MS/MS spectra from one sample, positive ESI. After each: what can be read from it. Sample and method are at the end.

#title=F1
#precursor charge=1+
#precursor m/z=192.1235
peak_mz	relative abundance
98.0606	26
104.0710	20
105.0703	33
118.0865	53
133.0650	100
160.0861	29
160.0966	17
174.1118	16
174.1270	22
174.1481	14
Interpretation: C8H18NO4+; most likely C8H17NO4 as [M+H]+. No structure assigned. RT = 37 s

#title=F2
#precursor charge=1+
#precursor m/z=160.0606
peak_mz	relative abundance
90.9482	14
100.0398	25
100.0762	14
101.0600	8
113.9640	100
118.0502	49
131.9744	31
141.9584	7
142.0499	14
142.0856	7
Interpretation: C6H10NO4+; most likely C6H9NO4 as [M+H]+. No structure assigned. Much of the strong signal is not assigned to this ion. RT = 52 s

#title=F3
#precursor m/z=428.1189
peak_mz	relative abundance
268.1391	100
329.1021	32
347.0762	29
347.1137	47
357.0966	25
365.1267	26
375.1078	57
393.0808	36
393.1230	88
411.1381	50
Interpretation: Unknown. RT = 107 s

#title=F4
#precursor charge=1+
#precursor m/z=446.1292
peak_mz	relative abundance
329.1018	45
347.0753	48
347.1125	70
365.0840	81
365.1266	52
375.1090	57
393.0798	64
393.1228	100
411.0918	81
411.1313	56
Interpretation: Best ion formula, uncertain: C18H24NO12+. RT = 122 s

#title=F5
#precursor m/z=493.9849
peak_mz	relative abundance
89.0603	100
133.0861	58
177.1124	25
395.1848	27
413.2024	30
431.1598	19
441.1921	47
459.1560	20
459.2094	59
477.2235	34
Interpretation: Low-mass fragments fit 133.0861 C6H13O3+, 89.0603 C4H9O2+. RT = 375 s

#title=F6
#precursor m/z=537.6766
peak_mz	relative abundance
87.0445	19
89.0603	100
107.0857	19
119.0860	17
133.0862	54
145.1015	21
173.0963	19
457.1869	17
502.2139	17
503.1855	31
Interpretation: Low-mass fragments fit 133.0862 C6H13O3+, 119.0860 C9H11+, 107.0857 C8H11+, 89.0603 C4H9O2+, 87.0445 C4H7O2+. RT = 383 s

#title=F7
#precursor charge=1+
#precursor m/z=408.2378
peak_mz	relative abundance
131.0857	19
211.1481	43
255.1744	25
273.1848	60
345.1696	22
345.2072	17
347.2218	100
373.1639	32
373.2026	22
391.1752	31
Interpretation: C22H34NO6+; most likely C22H30O6 as [M+NH4]+. No structure assigned. RT = 440 s

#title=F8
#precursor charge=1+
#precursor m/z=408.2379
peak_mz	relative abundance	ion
119.0858	28	C9H11+
309.1850	28
327.1958	58	C21H27O3+ loss of CH7NO3
345.1729	42
345.2051	51
355.1909	70	C22H27O4+ loss of 2 H2O + NH3
373.1581	42
373.2042	100
391.1740	58
391.2180	90
Interpretation: C22H34NO6+; most likely C22H30O6 as [M+NH4]+. No structure assigned. (p = 0.92). RT = 490 s

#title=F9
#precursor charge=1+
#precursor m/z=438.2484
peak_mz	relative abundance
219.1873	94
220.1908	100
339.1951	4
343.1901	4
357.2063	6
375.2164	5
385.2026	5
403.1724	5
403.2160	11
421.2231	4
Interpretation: Best ion formula, uncertain: C23H36NO7+. RT = 514 s

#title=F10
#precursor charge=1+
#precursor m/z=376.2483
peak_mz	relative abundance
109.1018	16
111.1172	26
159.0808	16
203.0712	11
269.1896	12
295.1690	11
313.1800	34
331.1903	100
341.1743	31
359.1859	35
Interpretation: The ion is C22H34NO4+. RT = 536 s

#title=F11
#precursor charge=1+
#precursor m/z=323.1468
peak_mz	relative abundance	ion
107.0860	7	C8H11+
145.1013	6
171.1169	6	C13H15+
245.1534	6
251.1257	11	C12H20NaO4+ loss of C3H4O2
259.1698	6
277.1805	6
305.1747	10
306.1778	7
323.1469	100	precursor
Interpretation: Best ion formula, uncertain: C15H24NaO6+. (p = 0.58). RT = 555 s

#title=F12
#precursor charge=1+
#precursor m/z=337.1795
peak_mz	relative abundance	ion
81.0706	30	C6H9+
95.0860	32	C7H11+
121.1015	38	C9H13+
133.1012	30	C10H13+
159.1171	30	C12H15+
249.1287	30	C18H17O+ loss of C4H8O2
277.1584	48
295.1691	100
320.1943	32
337.1773	40	precursor
Interpretation: Best ion formula, uncertain: C22H25O3+. (p = 0.69). RT = 557 s

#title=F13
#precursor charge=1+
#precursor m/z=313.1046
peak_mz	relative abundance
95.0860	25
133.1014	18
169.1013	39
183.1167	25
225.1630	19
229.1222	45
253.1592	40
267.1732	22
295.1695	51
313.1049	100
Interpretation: Low-mass fragments fit 133.1014 C10H13+, 95.0860 C7H11+. RT = 568 s

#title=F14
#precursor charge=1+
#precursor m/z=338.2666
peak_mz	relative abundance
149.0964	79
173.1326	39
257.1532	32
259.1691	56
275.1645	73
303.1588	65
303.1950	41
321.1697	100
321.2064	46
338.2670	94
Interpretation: The ion is C18H37NNaO3+. This ion alone may not settle the call. Much of the strong signal is not assigned to this ion. RT = 572 s

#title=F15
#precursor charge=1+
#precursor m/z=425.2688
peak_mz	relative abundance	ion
81.0706	50	C6H9+
93.0703	64	C7H9+
95.0859	61	C7H11+
105.0701	65	C8H9+
107.0857	77	C8H11+
109.1014	53	C8H13+
131.0861	50	C10H11+
133.1013	64	C10H13+
227.1436	74	C16H19O+
407.2642	100
Interpretation: Best ion formula, uncertain: C27H37O4+. (p = 0.59). RT = 579 s

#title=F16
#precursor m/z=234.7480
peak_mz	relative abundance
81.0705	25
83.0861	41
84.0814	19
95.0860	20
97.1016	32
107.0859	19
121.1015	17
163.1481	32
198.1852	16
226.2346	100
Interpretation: Not annotated. RT = 587 s

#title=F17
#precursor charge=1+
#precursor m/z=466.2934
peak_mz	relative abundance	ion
81.0705	26	C6H9+
93.0707	14	C7H9+
95.0860	21	C7H11+
97.1019	10	C7H13+
107.0859	12	C8H11+
109.1015	14	C8H13+
119.0858	12	C9H11+
121.1016	13	C9H13+
133.1011	14	C10H13+
325.2735	100
Interpretation: The ion is C22H45NO7P+. Class: Glycerophospholipids. (p = 1.00). RT = 606 s

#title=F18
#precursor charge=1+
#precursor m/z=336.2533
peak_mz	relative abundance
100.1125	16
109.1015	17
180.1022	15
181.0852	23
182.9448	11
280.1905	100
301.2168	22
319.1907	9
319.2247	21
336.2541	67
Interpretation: The ion is C20H34NO3+. RT = 610 s

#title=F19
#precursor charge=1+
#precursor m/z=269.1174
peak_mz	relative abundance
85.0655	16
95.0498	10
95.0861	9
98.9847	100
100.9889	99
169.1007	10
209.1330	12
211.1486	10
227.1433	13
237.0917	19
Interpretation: Mass differences fit CH4O to 237.0917. Low-mass fragments fit 95.0861 C7H11+, 95.0498 C6H7O+, 85.0655 C5H9O+. RT = 612 s

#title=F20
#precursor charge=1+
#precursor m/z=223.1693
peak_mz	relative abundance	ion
93.0703	13	C7H9+
95.0861	17	C7H11+
107.0861	15	C8H11+
121.1012	20	C9H13+
149.0235	42
159.1169	11	C12H15+ loss of C2H8O2
167.1072	16	C10H15O2+ loss of C4H8
187.1487	11	C14H19+ loss of 2 H2O
208.0889	12
223.1688	100	precursor
Interpretation: The ion is C14H23O2+. (p = 1.00). RT = 614 s

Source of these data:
Source given for the study: environmental samples
Acquired on: Q Exactive
Preparation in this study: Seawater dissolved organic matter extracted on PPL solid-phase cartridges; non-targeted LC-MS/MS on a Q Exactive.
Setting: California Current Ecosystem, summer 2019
Extract: PPL solid-phase extraction
Material: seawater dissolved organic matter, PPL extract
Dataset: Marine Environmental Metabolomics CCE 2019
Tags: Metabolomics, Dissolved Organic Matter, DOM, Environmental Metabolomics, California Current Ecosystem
